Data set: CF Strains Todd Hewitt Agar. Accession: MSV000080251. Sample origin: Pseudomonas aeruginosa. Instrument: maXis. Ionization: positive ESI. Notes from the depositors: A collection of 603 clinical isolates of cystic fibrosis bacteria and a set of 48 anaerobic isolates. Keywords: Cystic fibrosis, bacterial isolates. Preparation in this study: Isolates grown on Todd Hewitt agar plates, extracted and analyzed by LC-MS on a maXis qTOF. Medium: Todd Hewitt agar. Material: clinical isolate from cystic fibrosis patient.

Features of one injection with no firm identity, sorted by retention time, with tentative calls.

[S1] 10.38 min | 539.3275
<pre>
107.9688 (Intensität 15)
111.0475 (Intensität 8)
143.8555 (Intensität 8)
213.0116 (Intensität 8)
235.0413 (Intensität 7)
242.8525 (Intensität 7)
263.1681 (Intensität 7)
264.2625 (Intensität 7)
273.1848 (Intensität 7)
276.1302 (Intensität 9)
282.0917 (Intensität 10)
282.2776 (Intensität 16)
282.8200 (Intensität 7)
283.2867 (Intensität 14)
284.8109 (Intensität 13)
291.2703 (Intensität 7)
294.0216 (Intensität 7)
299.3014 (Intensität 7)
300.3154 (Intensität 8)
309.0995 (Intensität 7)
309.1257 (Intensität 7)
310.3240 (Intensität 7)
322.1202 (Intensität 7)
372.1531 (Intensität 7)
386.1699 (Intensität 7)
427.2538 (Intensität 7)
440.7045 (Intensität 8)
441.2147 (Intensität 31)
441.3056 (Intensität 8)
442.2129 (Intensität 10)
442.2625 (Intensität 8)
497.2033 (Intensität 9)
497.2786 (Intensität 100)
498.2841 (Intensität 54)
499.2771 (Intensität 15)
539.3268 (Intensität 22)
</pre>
C31H49NaO4P+; most likely C31H49O4P as [M+Na]+. No structure assigned. Likely class: Organic phosphoric acids and derivatives. This ion alone may not settle the call.
Peak assignments: 309.1257 C16H22O4P+; 441.2147 C24H35NaO4P+ loss of C7H14; 497.2786 C28H43NaO4P+ loss of C3H6; 539.3268 precursor

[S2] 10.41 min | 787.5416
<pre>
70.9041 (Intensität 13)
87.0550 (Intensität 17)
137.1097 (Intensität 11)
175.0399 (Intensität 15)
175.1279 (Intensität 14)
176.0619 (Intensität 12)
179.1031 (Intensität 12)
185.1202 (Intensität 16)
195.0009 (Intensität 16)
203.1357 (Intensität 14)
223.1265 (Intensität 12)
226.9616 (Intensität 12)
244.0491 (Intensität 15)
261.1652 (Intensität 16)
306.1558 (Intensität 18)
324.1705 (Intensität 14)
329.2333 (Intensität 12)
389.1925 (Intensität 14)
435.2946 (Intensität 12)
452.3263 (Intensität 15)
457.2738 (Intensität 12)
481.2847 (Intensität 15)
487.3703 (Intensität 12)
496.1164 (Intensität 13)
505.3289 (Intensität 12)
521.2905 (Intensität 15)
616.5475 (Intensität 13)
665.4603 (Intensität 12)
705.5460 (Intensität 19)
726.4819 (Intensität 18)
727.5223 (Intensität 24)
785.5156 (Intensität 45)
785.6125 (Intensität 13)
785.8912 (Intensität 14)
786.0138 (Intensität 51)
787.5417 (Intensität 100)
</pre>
Mass differences fit C2H4O2 to 727.5223. Small ions: 87.0550 C3H7N2O+.

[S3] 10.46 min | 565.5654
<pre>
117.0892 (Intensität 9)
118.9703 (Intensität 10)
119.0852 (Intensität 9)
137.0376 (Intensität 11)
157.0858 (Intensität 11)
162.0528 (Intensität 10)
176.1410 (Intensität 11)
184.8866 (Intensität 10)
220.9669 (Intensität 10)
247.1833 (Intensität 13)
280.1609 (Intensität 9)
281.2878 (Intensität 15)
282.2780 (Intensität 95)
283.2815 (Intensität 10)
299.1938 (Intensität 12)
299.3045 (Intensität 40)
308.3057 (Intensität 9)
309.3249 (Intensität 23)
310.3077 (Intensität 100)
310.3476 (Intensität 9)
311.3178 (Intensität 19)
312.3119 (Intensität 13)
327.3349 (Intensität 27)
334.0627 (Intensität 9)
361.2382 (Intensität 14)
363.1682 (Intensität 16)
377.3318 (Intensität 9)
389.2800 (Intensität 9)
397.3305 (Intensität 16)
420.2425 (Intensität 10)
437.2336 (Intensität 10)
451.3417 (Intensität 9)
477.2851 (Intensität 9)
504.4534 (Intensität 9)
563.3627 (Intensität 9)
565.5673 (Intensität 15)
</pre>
Ion formula probably C36H73N2O2+.
Possible structures for C36H72N2O2 [M+H]+ (probability): N-[2-(hexadecanoylamino)ethyl]octadecanamide, CCCCCCCCCCCCCCCCCC(=O)NCCNC(=O)CCCCCCCCCCCCCCC 32%; N-[4-(hexadecanoylamino)butyl]hexadecanamide, CCCCCCCCCCCCCCCC(=O)NCCCCNC(=O)CCCCCCCCCCCCCCC 9%; something else 59%
Peak assignments: 119.0852 C9H11+; 282.2780 C18H36NO+; 299.3045 C18H39N2O+; 309.3249 C20H41N2+; 310.3077 C20H40NO+; 310.3476 C21H44N+; 327.3349 C20H43N2O+; 565.5673 precursor

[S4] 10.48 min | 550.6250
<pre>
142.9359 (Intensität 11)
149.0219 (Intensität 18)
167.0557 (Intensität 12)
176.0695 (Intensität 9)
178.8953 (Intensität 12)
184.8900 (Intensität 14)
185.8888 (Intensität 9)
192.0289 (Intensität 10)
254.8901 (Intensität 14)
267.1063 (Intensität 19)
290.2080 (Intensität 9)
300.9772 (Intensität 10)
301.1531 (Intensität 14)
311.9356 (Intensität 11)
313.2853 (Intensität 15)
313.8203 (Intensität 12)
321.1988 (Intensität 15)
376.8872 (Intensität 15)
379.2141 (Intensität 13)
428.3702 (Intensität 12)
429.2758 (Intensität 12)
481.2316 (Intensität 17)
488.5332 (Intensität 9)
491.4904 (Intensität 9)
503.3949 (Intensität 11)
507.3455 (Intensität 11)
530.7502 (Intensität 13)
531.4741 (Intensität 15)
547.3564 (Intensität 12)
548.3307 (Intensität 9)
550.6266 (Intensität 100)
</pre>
Ion formula probably C38H80N+. A better scan would help confirm this. Much of the strong signal is not assigned to this ion.

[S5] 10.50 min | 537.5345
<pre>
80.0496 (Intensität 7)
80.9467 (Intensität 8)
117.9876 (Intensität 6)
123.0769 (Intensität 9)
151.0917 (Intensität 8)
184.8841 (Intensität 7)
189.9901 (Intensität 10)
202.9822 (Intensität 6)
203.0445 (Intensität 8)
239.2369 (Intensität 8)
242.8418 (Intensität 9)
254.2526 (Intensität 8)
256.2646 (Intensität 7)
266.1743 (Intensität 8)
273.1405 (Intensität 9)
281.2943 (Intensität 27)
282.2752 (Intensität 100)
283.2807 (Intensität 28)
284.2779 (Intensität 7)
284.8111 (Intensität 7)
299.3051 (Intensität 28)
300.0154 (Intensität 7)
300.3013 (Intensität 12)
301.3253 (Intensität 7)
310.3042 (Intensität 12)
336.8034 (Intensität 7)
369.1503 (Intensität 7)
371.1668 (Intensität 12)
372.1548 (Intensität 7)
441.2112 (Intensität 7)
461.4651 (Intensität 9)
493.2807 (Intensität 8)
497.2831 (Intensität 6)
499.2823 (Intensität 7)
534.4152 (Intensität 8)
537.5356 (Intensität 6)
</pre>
Ion formula probably C34H69N2O2+. Much of the strong signal is not assigned to this ion.

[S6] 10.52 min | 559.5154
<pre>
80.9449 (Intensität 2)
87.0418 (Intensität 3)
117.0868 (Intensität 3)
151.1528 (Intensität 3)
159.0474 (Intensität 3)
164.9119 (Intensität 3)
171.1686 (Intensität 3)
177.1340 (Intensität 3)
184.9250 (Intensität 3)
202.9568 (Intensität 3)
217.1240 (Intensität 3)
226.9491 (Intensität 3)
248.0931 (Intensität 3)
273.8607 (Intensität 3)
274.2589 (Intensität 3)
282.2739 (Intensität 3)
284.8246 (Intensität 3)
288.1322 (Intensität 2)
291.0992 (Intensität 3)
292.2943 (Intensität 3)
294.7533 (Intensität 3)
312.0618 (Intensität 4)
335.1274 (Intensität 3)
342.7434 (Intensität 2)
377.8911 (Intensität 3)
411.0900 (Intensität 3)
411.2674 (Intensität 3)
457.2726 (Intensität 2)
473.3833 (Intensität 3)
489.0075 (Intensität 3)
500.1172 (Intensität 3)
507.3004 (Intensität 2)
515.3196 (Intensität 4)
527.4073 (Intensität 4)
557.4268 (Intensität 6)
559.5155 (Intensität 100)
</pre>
Ion formula probably C34H68N2NaO2+. This ion alone may not settle the call.

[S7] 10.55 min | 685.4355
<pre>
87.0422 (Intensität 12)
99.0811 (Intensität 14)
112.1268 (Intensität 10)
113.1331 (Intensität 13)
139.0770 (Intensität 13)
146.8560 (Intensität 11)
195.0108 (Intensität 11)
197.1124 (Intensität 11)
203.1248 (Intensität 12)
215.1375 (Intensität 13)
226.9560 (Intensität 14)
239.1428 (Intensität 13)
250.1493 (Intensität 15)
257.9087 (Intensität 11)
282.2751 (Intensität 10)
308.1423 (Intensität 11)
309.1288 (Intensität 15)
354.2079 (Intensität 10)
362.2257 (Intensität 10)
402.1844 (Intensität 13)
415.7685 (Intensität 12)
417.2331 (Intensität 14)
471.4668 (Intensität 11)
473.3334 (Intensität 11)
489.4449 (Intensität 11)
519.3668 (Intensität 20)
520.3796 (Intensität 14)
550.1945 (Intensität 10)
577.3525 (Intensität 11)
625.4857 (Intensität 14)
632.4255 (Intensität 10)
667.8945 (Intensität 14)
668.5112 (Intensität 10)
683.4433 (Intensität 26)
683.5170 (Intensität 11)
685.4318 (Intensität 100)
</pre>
Ion formula probably C42H63NaO4P+. This ion alone may not settle the call.

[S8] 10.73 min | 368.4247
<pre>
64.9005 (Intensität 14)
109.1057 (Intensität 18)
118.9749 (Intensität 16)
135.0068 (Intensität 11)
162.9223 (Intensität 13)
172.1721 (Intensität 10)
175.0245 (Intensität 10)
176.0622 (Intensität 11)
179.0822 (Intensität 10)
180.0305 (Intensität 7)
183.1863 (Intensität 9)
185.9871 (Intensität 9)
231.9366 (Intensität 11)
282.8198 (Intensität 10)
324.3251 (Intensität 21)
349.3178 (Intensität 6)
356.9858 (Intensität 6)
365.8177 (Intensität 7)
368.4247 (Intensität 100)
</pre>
Ion formula C25H54N+; adduct and structure open. A better scan would help confirm this.

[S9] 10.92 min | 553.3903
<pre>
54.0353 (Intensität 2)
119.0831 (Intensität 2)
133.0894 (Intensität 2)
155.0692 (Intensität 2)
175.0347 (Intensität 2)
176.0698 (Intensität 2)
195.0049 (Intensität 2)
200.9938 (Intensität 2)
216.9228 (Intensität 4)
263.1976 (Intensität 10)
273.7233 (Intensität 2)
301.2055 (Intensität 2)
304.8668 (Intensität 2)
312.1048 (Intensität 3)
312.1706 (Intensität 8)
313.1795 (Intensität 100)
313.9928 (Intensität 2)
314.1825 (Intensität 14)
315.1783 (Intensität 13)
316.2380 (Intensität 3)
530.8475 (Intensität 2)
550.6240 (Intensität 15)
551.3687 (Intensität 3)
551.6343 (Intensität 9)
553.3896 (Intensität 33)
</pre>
Ion formula probably C30H58NaO5S+.
Possible structures for C30H58O5S [M+Na]+ (probability): Didodecyl 3,3'-sulphinylbispropionate, CCCCCCCCCCCCOC(=O)CC[S+]([O-])CCC(=O)OCCCCCCCCCCCC 35%; something else 65%

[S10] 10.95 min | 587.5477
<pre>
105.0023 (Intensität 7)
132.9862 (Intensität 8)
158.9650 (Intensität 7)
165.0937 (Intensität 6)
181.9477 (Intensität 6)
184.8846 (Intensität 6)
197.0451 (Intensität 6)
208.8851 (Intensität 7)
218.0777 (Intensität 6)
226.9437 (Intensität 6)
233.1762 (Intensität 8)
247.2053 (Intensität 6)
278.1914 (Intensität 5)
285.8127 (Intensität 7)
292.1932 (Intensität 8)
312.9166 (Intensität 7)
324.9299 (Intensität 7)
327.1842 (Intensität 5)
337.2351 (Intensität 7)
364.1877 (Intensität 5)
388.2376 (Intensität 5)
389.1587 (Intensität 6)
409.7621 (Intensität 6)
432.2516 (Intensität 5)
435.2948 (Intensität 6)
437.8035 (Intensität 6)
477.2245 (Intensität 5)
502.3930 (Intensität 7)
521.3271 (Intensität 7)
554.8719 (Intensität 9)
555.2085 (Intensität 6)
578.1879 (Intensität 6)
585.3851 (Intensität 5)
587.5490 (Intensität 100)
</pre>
Ion formula probably C36H72N2NaO2+. This ion alone may not settle the call.

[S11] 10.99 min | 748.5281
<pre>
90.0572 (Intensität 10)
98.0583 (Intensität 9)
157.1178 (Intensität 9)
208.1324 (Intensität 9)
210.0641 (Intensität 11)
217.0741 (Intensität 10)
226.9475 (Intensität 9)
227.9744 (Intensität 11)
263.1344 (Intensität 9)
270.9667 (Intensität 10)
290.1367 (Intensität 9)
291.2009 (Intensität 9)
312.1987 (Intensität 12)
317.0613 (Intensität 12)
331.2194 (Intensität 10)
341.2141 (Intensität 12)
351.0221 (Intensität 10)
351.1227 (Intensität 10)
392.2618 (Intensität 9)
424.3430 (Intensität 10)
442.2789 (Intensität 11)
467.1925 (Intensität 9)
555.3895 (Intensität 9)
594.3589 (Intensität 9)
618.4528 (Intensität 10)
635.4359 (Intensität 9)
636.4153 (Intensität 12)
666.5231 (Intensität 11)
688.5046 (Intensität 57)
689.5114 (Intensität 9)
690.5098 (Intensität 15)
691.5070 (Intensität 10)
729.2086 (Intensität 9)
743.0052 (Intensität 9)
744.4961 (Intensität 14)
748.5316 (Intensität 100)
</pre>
Ion formula probably C41H75NNaO9+. This ion alone may not settle the call.
Peak assignments: 98.0583 C3H9NNaO+; 208.1324 C12H18NO2+; 227.9744 C5H3NNaO8+; 312.1987 C13H30NO7+; 341.2141 C15H33O8+; 392.2618 C19H38NO7+; 424.3430 C25H46NO4+; 594.3589 C30H53NNaO9+ loss of C11H22; 688.5046 C39H71NNaO7+ loss of C2H4O2; 748.5316 precursor

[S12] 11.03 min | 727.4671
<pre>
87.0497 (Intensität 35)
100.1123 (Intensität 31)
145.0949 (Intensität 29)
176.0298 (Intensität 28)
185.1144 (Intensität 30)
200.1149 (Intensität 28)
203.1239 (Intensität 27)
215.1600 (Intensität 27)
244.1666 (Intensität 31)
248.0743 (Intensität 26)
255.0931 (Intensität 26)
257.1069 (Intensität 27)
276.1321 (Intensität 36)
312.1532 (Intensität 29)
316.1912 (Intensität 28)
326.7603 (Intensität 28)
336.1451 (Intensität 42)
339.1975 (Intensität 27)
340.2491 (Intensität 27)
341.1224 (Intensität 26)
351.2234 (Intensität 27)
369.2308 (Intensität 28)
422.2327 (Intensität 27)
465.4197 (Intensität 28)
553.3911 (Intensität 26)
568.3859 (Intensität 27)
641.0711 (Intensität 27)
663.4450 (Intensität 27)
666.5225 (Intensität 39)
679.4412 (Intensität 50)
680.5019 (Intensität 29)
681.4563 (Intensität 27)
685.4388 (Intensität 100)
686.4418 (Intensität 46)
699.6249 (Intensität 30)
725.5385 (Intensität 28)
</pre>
Mass differences fit CH2O2 to 681.4563, CH2O2 + H2O to 663.4450. Small ions: 100.1123 C6H14N+.

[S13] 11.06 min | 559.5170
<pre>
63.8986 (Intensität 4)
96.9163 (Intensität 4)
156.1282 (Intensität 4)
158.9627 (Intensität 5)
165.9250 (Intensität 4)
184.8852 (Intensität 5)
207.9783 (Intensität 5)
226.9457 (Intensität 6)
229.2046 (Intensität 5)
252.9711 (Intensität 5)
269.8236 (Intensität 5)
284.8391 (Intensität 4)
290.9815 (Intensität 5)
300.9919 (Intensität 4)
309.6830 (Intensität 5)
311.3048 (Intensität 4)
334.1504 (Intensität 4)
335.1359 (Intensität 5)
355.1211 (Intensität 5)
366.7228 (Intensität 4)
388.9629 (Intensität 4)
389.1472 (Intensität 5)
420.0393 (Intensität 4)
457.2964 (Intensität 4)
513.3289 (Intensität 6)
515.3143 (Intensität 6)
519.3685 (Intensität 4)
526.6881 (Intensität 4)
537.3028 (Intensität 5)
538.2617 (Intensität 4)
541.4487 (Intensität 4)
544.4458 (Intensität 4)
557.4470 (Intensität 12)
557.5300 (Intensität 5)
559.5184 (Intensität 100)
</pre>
Ion formula probably C34H68N2NaO2+. This ion alone may not settle the call.

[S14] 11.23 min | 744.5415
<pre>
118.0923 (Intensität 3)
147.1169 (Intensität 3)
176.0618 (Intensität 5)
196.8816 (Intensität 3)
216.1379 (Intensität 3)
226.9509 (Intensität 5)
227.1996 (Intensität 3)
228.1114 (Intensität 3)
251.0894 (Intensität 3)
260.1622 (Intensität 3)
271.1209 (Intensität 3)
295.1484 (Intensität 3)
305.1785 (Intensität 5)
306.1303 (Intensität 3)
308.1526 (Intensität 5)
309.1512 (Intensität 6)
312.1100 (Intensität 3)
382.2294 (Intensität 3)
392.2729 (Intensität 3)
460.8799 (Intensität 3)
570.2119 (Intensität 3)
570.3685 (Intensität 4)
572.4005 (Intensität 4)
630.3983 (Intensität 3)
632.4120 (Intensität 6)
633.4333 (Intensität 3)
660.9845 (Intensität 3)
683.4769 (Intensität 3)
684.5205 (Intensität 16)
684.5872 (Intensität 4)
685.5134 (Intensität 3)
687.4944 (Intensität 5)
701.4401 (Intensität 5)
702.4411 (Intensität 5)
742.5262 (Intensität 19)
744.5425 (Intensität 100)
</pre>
Mass differences fit C2H4O2 to 684.5205. Small ions: 147.1169 C11H15+.

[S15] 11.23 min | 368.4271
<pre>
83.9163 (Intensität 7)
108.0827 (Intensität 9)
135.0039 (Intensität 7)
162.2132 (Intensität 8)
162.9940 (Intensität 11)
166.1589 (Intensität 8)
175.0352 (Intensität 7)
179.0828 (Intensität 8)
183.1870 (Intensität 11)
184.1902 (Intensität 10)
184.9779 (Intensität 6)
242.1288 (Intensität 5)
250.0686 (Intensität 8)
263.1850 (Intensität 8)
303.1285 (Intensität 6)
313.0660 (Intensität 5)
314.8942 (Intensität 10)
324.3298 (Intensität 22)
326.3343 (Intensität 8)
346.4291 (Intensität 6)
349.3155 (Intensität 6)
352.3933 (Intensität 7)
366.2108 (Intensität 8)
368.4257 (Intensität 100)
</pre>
Ion formula probably C25H54N+. A better scan would help confirm this.

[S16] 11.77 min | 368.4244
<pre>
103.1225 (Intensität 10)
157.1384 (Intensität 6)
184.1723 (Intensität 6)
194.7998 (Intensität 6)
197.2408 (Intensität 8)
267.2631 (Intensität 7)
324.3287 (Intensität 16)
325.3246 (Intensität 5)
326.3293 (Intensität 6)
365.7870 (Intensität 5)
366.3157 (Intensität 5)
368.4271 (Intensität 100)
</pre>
Ion formula probably C25H54N+.
